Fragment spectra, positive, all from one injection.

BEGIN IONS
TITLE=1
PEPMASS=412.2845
95.085 7 C7H11+
102.055 11 C4H8NO2+
104.052 60 C4H10NS+
105.055 6
107.085 5 C8H11+
109.101 8 C8H13+
133.030 100 C5H9O2S+
150.057 93 C5H12NO2S+
151.061 5
152.052 4 C8H10NS+
263.234 4 C18H31O+ (C5H11NO2S lost)
318.278 15
364.281 53 C22H38NO3+ (CH4S lost)
365.287 9
END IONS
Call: Tentatively the lipid FA 18:2 amide of methionine (C23H41NO3S, [M+H]+). Retention time: 7.6 min.

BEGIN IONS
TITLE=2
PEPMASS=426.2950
105.069 2 C8H9+
107.084 1
119.086 1 C9H11+
120.079 14
121.028 1 C7H5O2+
121.098 1
124.113 1 C8H14N+
129.069 3 C10H9+
132.083 1
132.101 1 C6H14NO2+
135.119 1
140.066 3 C5H11NNaO2+
143.082 1
145.099 1
149.065 1
160.122 1
164.067 1 C7H11NNaO2+
166.085 2 C9H12NO2+
167.090 2
173.129 2
176.153 1
187.145 1
213.128 1 C15H17O+
214.141 1
220.171 1 C14H22NO+
225.157 1
293.227 1 C22H29+ (C3H12NNaO3 lost)
308.880 1
321.202 1
327.230 9
328.228 3 C21H30NO2+ (C4H11NaO lost)
329.197 1
387.206 1
389.326 1
424.278 4
426.295 100 C25H41NNaO3+ (precursor)
END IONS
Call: [M+Na]+ of C25H41NO3; a weak lead is Phe-C16:0, CCCCCCCCCCCCCCCC(=O)NC(Cc1ccccc1)C(=O)O or something close to it. This ion alone may not settle the call. Retention time: 7.7 min.

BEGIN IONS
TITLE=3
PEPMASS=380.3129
95.085 11 C7H11+
105.069 5 C8H9+
107.083 8
109.101 16 C8H13+
118.085 100 C5H12NO2+
119.083 8 C9H11+
121.100 12 C9H13+
135.118 5
147.115 7 C11H15+
149.131 6 C11H17+
245.226 7 C18H29+ (C5H13NO3 lost)
263.237 6 C18H31O+ (C5H11NO2 lost)
334.306 6 C22H40NO+ (CH2O2 lost)
END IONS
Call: Tentatively the lipid FA 18:2 amide of norvaline (C23H41NO3, [M+H]+). Retention time: 7.7 min.

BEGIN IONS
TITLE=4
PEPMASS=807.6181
118.085 6 C5H12NO2+
287.236 5 C20H31O+
402.294 40
403.297 11
404.309 5
426.294 100
427.298 27
428.299 6
END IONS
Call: [2M+H]+ of C25H41NO3; a weak lead is Phe-C16:0, CCCCCCCCCCCCCCCC(=O)NC(Cc1ccccc1)C(=O)O or something close to it. This ion alone may not settle the call. Retention time: 7.7 min.

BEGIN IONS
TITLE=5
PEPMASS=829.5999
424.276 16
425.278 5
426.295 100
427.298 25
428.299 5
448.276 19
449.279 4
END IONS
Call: Ion C50H82N2NaO6+, likely [2M+Na]+ of C25H41NO3; structure open. Class: Carboxylic acids and derivatives. This ion alone may not settle the call. Retention time: 7.7 min.

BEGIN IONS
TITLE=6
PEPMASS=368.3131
86.097 88 C5H12N+
87.100 14
91.054 6 C7H7+
97.101 5 C7H13+
107.084 11 C8H11+
109.101 19 C8H13+
121.100 16 C9H13+
122.105 5
132.101 100 C6H14NO2+
133.104 10
135.116 21 C10H15+
149.137 9
177.163 5 C13H21+ (C9H21NO3 lost)
189.001 4
237.218 11 C16H29O+ (C6H13NO2 lost)
END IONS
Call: Ion C22H42NO3+, likely [M+H]+ of C22H41NO3; structure open. A better scan would help confirm this. Retention time: 7.7 min.

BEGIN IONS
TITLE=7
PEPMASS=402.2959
95.083 4 C7H11+
118.088 4
119.085 6 C9H11+
120.080 100 C8H10N+
121.082 9
133.103 4
143.084 4 C11H11+
166.085 29 C9H12NO2+
171.116 4 C13H15+
402.295 60 C25H40NO3+ (precursor)
END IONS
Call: Tentatively the lipid FA 16:1 amide of phenylalanine (C25H39NO3, [M+H]+). Retention time: 7.8 min.

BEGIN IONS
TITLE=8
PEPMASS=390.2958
120.080 100 C8H10N+
120.104 7
121.082 10
131.047 8 C9H7O+
166.086 23 C9H12NO2+
186.986 4
190.998 6
202.003 4
213.022 5
215.014 5
390.298 20 C24H40NO3+ (precursor)
END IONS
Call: [M+H]+ of C24H39NO3; probably Phe-C15:0, CCCCCCCCCCCCCCC(=O)NC(Cc1ccccc1)C(=O)O or a near isomer. Retention time: 7.8 min.
Structure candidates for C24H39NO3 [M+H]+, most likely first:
  Phe-C15:0, CCCCCCCCCCCCCCC(=O)NC(Cc1ccccc1)C(=O)O, p=24%
  methyl 3-phenyl-2-(tetradecanoylamino)propanoate, CCCCCCCCCCCCCC(=O)NC(Cc1ccccc1)C(=O)OC, p=3%
  something else, p=73%

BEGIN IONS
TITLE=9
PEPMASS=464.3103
154.082 2 C6H13NNaO2+
155.008 1
332.231 1 C22H31NNa+ (C6H12O3 lost)
339.289 1 C21H39O3+ (C7H4NNa lost)
351.227 11
352.229 1
464.310 100 C28H43NNaO3+ (precursor)
END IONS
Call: Tentatively the lipid FA 22:6 amide of norleucine (C28H43NO3, [M+Na]+). This ion alone may not settle the call. Retention time: 7.8 min.

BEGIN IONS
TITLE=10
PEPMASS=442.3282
86.097 67 C5H12N+
91.055 38 C7H7+
93.069 25 C7H9+
95.084 25 C7H11+
105.069 56 C8H9+
117.069 57 C9H9+
119.084 46 C9H11+
129.069 51 C10H9+
131.084 79 C10H11+
132.100 81 C6H14NO2+
133.101 44 C10H13+
141.069 28 C11H9+
143.084 54 C11H11+
145.100 87 C11H13+
147.115 26 C11H15+
155.083 23 C12H11+
157.100 48 C12H13+
159.115 44 C12H15+
161.130 21 C12H17+
169.100 29 C13H13+
171.115 68 C13H15+
173.130 46 C13H17+
181.099 28 C14H13+
183.116 37 C14H15+
185.131 55 C14H17+
187.146 24 C14H19+
195.115 21 C15H15+
197.130 21 C15H17+
199.146 33 C15H19+
201.163 22 C15H21+
209.131 24 C16H17+
211.147 30 C16H19+
213.163 25 C16H21+
227.180 22 C17H23+
293.221 22
440.310 100
END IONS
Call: Tentatively the lipid FA 22:6 amide of leucine (C28H43NO3, [M+H]+). Retention time: 7.9 min.

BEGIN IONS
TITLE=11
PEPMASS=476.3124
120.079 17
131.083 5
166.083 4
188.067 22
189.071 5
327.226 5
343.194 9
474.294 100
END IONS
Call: Composition C31H42NO3+; not identified further. A better scan would help confirm this. Some main peaks are unassigned, so the spectrum may be mixed. Retention time: 7.9 min.

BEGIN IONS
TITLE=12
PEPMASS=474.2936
91.055 3 C7H7+
118.980 2
119.086 5 C9H11+
120.079 16
140.985 3
142.998 2
143.084 4 C11H11+
146.997 2
148.988 2
157.016 3
158.008 2
159.116 2 C12H15+
170.017 2
171.038 2
177.014 2
179.015 4
181.009 2
183.039 2 C10H8NaO2+
185.019 3 C9H6NaO3+
188.067 18 C9H11NNaO2+
191.030 2
192.006 2
193.049 3
202.031 3
209.055 3 C12H10NaO2+
219.038 2 C13H8NaO2+
221.082 2
222.104 2
224.060 2
233.081 2
258.056 2
284.077 2
298.083 2
308.224 2
327.223 5
474.293 100 C29H41NNaO3+ (precursor)
END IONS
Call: Probably FA 20:4 amide of phenylalanine, C29H41NO3, as [M+Na]+. This ion alone may not settle the call. Retention time: 7.9 min.

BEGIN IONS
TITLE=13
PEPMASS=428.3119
103.053 4 C8H7+
120.080 100 C8H10N+
121.082 8
131.048 4 C9H7O+
149.059 5 C9H9O2+
166.084 38 C9H12NO2+
428.311 27 C27H42NO3+ (precursor)
END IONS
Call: Tentatively the lipid FA 18:2 amide of phenylalanine (C27H41NO3, [M+H]+). Retention time: 7.9 min.

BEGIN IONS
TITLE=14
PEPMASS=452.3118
91.054 9 C7H7+
93.070 6 C7H9+
103.053 4 C8H7+
105.069 4 C8H9+
119.084 6 C9H11+
120.079 100 C8H10N+
121.099 15 C9H13+
132.101 6 C6H14NO2+
133.101 12 C10H13+
135.115 4 C10H15+
137.136 6
145.101 10 C11H13+
147.115 6 C11H15+
149.092 5
159.112 10
161.140 6
166.085 19 C9H12NO2+
172.125 6
173.130 4 C13H17+
185.131 9 C14H17+
188.065 22
191.177 4 C14H23+
203.178 7 C15H23+
204.181 7
241.195 4 C18H25+
245.226 5 C18H29+
259.238 6 C19H31+ (C10H11NO3 lost)
269.229 6
287.238 7 C20H31O+ (C9H11NO2 lost)
354.248 6
450.293 75
452.311 29 C29H42NO3+ (precursor)
END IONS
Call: Ion C29H42NO3+, likely [M+H]+ of C29H41NO3; structure open. Retention time: 8.0 min.

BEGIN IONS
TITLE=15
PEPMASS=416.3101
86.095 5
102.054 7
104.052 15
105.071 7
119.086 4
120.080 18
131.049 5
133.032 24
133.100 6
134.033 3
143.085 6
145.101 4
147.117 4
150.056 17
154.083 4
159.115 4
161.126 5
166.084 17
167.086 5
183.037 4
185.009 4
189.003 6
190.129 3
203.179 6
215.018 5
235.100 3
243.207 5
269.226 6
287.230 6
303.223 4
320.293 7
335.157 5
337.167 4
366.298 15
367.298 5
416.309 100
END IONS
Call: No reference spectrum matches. No formula scored well. Small ions: 145.101 C11H13+, 143.085 C11H11+, 102.054 C4H8NO2+, 86.095 C5H12N+. Often a marker: 86.095 (leucine or isoleucine immonium); isomers are possible. Retention time: 8.0 min.

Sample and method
Organism: Mus musculus
Acquired on: impact
Material: caecum tissue
Method: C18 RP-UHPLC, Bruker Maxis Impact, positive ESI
Extract: methanol-water (1:1)
Health: healthy
Title: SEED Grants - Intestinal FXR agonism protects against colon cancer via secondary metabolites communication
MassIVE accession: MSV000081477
